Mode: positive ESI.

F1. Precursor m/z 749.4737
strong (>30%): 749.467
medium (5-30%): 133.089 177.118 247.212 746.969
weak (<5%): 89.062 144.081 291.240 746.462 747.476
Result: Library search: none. No formula scored well. Observed at 414 s.

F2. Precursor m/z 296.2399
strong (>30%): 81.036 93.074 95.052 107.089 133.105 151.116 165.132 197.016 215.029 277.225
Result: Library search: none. No formula scored well. Observed at 407 s.

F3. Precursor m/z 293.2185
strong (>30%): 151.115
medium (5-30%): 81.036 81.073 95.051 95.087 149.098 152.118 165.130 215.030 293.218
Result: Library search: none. No formula scored well. Low-mass fragments fit 95.087 C7H11+. Observed at 375 s.

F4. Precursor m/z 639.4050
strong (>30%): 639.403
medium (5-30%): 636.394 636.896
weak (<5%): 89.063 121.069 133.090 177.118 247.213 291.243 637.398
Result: Ion formula probably C33H60NaO10+. This scan alone may not settle the call. Observed at 420 s.

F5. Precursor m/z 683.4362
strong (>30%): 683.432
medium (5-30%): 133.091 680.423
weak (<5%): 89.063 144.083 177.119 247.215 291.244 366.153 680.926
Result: Ion formula probably C35H64NaO11+. This scan alone may not settle the call. Observed at 418 s.

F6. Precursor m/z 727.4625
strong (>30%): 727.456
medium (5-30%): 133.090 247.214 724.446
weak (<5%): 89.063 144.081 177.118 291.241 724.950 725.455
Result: Ion formula probably C37H68NaO12+. This ion alone may not settle the call. Observed at 415 s.

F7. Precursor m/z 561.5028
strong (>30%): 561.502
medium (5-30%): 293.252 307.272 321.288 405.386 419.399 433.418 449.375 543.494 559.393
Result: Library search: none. Formula candidates: C35H65N2O3+ 0.66. Top candidate: [M+H]+ of C35H64N2O3. Under C35H65N2O3+: peaks explained: 543.494 C35H63N2O2+, 449.375 C27H49N2O3+, 433.418 C28H53N2O+, 419.399 C27H51N2O+, 405.386 C26H49N2O+, 321.288 C20H37N2O+, 307.272 C19H35N2O+. Precursor loses H2O to 543.494. Observed at 408 s.

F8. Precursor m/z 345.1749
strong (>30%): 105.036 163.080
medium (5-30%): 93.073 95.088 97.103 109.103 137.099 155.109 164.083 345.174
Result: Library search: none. No formula scored well. Low-mass fragments fit 155.109 C9H15O2+, 109.103 C8H13+, 97.103 C7H13+. Observed at 349 s.

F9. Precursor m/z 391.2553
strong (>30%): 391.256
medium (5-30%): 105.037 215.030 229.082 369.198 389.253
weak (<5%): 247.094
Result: Ion formula probably C20H36N2NaO4+. This ion alone may not settle the call. Observed at 377 s.

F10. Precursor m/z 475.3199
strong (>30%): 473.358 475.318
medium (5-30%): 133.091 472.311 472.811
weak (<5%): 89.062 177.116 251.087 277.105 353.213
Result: Ion formula probably C27H43N2O5+. This spectrum alone may not be enough to confirm it. Much of the strong signal is not assigned to this ion. Observed at 431 s.

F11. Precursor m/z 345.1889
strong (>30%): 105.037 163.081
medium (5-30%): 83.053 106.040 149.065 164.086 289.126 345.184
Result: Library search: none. Formula candidates: C21H29O2S+ 0.15. Precursor loses C4H8 to 289.126. Observed at 389 s.

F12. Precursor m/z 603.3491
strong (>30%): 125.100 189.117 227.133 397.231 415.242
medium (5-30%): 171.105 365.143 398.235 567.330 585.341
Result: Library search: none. No formula scored well. Precursor loses H2O to 585.341, 2 H2O to 567.330. Observed at 351 s.

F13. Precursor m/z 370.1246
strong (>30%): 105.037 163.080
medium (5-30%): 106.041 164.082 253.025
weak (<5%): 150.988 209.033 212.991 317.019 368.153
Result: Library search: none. No formula scored well. Observed at 405 s.

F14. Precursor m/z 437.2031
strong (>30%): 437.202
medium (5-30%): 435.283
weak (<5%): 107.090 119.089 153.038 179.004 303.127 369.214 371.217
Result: Ion formula probably C23H30N2NaO5+. This ion alone may not settle the call. Observed at 348 s.

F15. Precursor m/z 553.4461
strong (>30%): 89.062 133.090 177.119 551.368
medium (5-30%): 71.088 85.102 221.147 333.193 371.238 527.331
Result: Ion formula probably C28H61N2O8+. This ion alone may not settle the call. Much of the strong signal is not assigned to this ion. Observed at 437 s.

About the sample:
Organism or sample type: Homo sapiens
MS platform: maXis
Preparation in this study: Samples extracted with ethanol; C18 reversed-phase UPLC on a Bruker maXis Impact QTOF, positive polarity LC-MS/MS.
Method: C18 RP-UPLC maXis Impact positive mode
Material: skin swab
Clinical group: healthy late preterm infant
Accession: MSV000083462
